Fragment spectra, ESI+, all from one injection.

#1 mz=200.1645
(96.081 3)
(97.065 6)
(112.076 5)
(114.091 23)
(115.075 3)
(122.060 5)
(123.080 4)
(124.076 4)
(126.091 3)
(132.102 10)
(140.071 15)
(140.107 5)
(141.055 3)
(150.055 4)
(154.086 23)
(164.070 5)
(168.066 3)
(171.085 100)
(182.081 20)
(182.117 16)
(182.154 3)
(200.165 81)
Ion formula probably C11H22NO2+. Observed at 176 s.

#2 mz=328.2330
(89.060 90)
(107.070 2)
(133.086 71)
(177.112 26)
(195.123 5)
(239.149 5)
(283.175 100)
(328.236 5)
[M+NH4]+ of C14H30O7; best candidate, uncertain: CCOCCOCCOCCOCCOCCOCCO. Likely class: Organooxygen compounds. (p = 0.63). Observed at 176 s.
Ranked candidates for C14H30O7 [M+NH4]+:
- CCOCCOCCOCCOCCOCCOCCO (63%)
- something else (37%)
Annotated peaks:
- 89.060 = C4H9O2+
- 133.086 = C6H13O3+
- 177.112 = C8H17O4+
- 195.123 = C8H19O5+
- 239.149 = C10H23O6+ loss of C4H11NO
- 283.175 = C12H27O7+ loss of C2H7N
- 328.236 = precursor

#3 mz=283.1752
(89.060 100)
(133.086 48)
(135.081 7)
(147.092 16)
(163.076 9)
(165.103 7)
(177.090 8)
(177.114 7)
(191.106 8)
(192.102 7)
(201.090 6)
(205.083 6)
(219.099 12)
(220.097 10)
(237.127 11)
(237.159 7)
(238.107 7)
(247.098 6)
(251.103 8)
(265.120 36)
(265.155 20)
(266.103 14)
Low-mass fragments fit 165.103 C9H13N2O+, 147.092 C9H11N2+, 133.086 C6H13O3+, 89.060 C4H9O2+. No formula scored well. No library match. Observed at 180 s.

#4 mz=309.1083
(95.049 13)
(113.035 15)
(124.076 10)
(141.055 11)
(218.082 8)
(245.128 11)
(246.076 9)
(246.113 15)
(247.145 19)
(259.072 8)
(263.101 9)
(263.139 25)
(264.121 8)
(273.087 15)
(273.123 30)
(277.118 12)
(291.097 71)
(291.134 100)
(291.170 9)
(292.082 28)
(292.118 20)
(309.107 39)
Ion formula probably C14H17N2O6+. Observed at 183 s.

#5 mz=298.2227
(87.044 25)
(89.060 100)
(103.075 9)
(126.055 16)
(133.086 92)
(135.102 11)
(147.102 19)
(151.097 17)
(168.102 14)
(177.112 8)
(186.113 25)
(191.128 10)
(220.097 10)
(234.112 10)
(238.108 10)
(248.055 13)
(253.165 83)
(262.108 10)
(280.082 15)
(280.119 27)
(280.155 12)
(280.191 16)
Likely formula C13H28O6 ([M+NH4]+, ion C13H32NO6+). Likely class: Organooxygen compounds. (p = 0.90). Observed at 186 s.
Annotated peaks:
- 87.044 = C4H7O2+
- 89.060 = C4H9O2+
- 103.075 = C5H11O2+
- 133.086 = C6H13O3+
- 135.102 = C6H15O3+
- 147.102 = C7H15O3+
- 151.097 = C6H15O4+
- 253.165 = C11H25O6+ loss of C2H7N

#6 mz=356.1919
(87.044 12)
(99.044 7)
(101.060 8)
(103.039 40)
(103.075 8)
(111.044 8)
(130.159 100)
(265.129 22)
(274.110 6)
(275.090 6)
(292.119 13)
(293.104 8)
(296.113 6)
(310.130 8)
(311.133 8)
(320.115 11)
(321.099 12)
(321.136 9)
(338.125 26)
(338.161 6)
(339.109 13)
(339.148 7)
Ion formula probably C14H30NO9+. (p = 0.82). Observed at 187 s.
Annotated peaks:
- 87.044 = C4H7O2+
- 99.044 = C5H7O2+
- 101.060 = C5H9O2+
- 103.039 = C4H7O3+
- 103.075 = C5H11O2+
- 111.044 = C6H7O2+
- 265.129 = C11H21O7+ loss of C3H9NO2
- 311.133 = C12H23O9+ loss of C2H7N

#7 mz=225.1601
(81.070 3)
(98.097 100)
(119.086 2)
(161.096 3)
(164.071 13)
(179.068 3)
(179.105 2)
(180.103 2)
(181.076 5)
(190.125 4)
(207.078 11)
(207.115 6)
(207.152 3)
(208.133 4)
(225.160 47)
Ion formula C12H21N2O2+; adduct and structure open. This scan alone may not settle the call. (p = 0.97). Observed at 188 s.
Annotated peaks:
- 98.097 = C6H12N+
- 225.160 = precursor

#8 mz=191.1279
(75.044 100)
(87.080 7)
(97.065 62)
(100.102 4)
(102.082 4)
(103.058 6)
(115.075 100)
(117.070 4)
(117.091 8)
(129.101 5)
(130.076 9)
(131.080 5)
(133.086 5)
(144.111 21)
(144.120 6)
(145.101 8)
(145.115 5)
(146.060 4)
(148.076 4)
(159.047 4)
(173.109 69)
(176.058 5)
Ion formula probably C9H19O4+. This scan alone may not settle the call. (p = 0.82). Observed at 192 s.
Annotated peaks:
- 75.044 = C3H7O2+
- 87.080 = C5H11O+
- 97.065 = C6H9O+ loss of C3H10O3
- 115.075 = C6H11O2+ loss of C3H8O2
- 117.091 = C6H13O2+ loss of C3H6O2
- 133.086 = C6H13O3+ loss of C3H6O

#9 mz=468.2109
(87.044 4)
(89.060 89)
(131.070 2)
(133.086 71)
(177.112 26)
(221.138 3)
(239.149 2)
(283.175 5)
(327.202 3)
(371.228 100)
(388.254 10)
[M+NH4]+ of C16H34O12S; best candidate, uncertain: O=S(=O)(O)OCCOCCOCCOCCOCCOCCOCCOCCO. (p = 0.66). Observed at 194 s.
Ranked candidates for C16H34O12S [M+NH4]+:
- O=S(=O)(O)OCCOCCOCCOCCOCCOCCOCCOCCO (66%)
- something else (34%)
Annotated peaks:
- 89.060 = C4H9O2+
- 133.086 = C6H13O3+
- 177.112 = C8H17O4+
- 283.175 = C12H27O7+
- 371.228 = C16H35O9+ loss of H3NO3S

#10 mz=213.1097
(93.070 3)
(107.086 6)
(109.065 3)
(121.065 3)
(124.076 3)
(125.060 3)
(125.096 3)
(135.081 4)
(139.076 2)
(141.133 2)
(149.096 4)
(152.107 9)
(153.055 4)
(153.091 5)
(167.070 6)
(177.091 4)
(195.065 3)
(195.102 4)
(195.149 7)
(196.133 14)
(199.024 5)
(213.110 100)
Ion formula probably C9H18NaO4+. Observed at 195 s.

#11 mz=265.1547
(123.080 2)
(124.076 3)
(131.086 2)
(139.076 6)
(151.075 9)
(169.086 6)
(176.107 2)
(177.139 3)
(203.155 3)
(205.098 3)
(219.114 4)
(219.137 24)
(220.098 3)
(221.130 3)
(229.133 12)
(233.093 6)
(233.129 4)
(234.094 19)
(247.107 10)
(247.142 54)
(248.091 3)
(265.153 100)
Losses from the precursor: 2 H2O to 229.133. Low-mass fragments fit 169.086 C9H13O3+, 151.075 C9H11O2+, 139.076 C8H11O2+, 124.076 C7H10NO+. No formula scored well. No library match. Observed at 195 s.

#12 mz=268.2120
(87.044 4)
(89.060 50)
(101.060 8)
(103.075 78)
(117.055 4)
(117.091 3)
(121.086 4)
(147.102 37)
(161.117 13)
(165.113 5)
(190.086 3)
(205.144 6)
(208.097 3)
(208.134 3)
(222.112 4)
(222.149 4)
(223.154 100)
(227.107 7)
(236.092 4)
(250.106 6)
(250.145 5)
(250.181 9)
Likely formula C12H26O5 ([M+NH4]+, ion C12H30NO5+). Likely class: Organooxygen compounds. (p = 0.87). Observed at 195 s.
Annotated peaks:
- 89.060 = C4H9O2+
- 101.060 = C5H9O2+
- 103.075 = C5H11O2+
- 121.086 = C5H13O3+
- 147.102 = C7H15O3+
- 165.113 = C7H17O4+
- 205.144 = C10H21O4+ loss of C2H9NO
- 223.154 = C10H23O5+ loss of C2H7N

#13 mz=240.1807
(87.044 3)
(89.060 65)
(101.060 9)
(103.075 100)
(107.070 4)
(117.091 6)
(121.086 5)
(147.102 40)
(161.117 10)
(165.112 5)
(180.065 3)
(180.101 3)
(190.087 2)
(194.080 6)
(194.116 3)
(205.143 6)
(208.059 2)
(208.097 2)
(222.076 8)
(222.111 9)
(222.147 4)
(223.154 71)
[M+NH4]+ of C10H22O5; best candidate, uncertain: Tetraglyme, COCCOCCOCCOCCOC. (p = 0.64). Observed at 195 s.
Ranked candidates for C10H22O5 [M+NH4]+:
- Tetraglyme, COCCOCCOCCOCCOC (64%)
- 2-[2-[2-(3-methoxypropoxy)ethoxy]ethoxy]ethanol, COCCCOCCOCCOCCO (5%)
- OCCCOCCCOCCOCCO (in silico) (3%)
- something else (28%)
Annotated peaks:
- 89.060 = C4H9O2+
- 101.060 = C5H9O2+
- 103.075 = C5H11O2+
- 107.070 = C4H11O3+
- 117.091 = C6H13O2+
- 121.086 = C5H13O3+
- 147.102 = C7H15O3+ loss of C3H11NO2
- 161.117 = C8H17O3+ loss of C2H9NO2
- 165.112 = C7H17O4+ loss of C3H9NO
- 205.143 = C10H21O4+ loss of H2O + NH3
- 223.154 = C10H23O5+ loss of NH3

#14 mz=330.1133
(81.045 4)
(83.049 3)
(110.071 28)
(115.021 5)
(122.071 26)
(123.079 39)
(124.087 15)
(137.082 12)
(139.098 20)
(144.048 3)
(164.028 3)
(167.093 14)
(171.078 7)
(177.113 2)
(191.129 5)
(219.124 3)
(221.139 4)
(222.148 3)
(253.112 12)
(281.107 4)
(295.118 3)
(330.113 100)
Low-mass fragments fit 139.098 C6H11N4+, 137.082 C6H9N4+, 124.087 C6H10N3+, 122.071 C6H8N3+, 110.071 C5H8N3+, 83.049 C5H7O+, 81.045 C4H5N2+. No formula scored well. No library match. Observed at 197 s.

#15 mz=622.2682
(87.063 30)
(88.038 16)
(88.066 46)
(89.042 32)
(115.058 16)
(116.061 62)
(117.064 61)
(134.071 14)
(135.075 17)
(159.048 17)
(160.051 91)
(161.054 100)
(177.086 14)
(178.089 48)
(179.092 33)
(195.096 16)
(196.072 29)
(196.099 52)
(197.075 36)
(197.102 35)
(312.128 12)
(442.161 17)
Low-mass fragments fit 134.071 C7H8N3+. No formula scored well. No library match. Observed at 198 s.

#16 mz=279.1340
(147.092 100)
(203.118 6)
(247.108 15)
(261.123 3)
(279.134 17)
[M+H]+ of C14H18N2O4; best candidate, uncertain: alpha-ribazole, Cc1cc2ncn(C3OC(CO)C(O)C3O)c2cc1C. (p = 0.70). Observed at 199 s.
Ranked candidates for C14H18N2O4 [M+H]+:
- alpha-ribazole, Cc1cc2ncn(C3OC(CO)C(O)C3O)c2cc1C (70%)
- something else (30%)
Annotated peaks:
- 147.092 = C9H11N2+
- 203.118 = C12H15N2O+ loss of C2H4O3
- 247.108 = C13H15N2O3+ loss of CH4O
- 279.134 = precursor

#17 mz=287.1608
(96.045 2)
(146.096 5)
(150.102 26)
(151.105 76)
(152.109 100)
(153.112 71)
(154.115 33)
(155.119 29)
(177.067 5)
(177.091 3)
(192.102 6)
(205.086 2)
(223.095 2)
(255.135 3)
Losses from the precursor: C5H8O4 to 155.119. No formula scored well. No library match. Observed at 201 s.

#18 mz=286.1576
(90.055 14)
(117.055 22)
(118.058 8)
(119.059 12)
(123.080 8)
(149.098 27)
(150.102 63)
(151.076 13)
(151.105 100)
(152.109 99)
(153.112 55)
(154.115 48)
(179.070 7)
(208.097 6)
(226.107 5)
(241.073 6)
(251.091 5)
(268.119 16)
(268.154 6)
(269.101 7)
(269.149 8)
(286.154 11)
Losses from the precursor: C5H8O4 to 154.115. Low-mass fragments fit 151.076 C9H11O2+, 123.080 C8H11O+, 90.055 C3H8NO2+. No formula scored well. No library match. Observed at 201 s.

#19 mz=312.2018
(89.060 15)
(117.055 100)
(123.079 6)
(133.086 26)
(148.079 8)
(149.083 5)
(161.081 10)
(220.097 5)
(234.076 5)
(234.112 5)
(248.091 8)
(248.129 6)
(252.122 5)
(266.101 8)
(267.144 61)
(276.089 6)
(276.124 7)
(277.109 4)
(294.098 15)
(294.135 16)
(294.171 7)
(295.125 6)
Likely formula C13H26O7 ([M+NH4]+, ion C13H30NO7+). (p = 0.75). Observed at 203 s.
Annotated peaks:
- 89.060 = C4H9O2+
- 117.055 = C5H9O3+
- 133.086 = C6H13O3+
- 161.081 = C7H13O4+
- 267.144 = C11H23O7+ loss of C2H7N

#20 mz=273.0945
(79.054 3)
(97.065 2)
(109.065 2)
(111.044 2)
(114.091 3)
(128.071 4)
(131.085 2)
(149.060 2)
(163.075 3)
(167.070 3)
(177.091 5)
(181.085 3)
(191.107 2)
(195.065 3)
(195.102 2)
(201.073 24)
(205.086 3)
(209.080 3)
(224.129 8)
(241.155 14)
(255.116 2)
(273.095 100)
Low-mass fragments fit 131.085 C10H11+, 128.071 C6H10NO2+, 114.091 C6H12NO+, 111.044 C6H7O2+, 109.065 C7H9O+, 97.065 C6H9O+, 79.054 C6H7+. No formula scored well. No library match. Observed at 204 s.

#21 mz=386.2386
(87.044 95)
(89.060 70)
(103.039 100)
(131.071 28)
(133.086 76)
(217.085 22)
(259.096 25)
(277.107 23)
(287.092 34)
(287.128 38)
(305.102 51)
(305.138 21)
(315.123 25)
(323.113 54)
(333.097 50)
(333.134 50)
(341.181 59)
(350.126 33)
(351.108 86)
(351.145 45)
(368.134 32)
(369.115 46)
Likely formula C16H32O9 ([M+NH4]+, ion C16H36NO9+). Some main peaks are unassigned, so the spectrum may be mixed. Observed at 205 s.

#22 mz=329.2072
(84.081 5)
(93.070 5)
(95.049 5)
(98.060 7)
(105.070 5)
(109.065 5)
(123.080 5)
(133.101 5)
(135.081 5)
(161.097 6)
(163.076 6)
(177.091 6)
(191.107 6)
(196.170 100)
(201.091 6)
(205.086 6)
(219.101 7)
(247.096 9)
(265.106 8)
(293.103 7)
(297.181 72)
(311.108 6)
Losses from the precursor: CH4O to 297.181. Low-mass fragments fit 133.101 C10H13+, 98.060 C5H8NO+, 95.049 C6H7O+, 93.070 C7H9+. Tentative formulas, best first: C16H29N2O5+ (score 0.36, explains 75%). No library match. Observed at 208 s.

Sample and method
Source given for the study: environmental samples
Acquired on: Q Exactive
Preparation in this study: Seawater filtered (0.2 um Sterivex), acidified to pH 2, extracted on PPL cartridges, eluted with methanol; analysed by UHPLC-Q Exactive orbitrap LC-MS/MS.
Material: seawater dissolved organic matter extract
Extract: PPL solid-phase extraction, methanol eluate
Setting: dark incubation experiment
Data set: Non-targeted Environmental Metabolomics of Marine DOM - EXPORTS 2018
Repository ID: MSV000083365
